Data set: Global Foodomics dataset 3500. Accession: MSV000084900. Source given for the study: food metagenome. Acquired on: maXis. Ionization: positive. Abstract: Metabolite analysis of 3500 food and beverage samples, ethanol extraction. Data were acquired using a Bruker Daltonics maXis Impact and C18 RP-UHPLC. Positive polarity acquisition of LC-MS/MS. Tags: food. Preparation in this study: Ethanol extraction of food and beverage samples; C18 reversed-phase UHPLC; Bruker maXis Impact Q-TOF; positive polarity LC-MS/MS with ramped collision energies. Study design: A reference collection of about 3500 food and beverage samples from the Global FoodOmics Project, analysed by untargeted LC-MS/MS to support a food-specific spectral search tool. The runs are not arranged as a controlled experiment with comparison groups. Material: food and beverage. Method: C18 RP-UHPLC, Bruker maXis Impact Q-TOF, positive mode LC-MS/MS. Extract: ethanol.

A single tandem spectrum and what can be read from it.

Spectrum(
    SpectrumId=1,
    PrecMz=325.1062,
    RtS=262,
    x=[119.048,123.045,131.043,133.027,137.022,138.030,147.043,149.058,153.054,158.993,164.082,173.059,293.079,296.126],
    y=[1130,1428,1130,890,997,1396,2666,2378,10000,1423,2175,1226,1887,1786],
    label=["C8H7O+","","","C8H5O2+","C7H5O3+","","C9H7O2+","C9H9O2+","C8H9O3+","","","C11H9O2+","C18H13O4+ loss of CH4O",""]
)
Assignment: Best ion formula, uncertain: C19H17O5+.
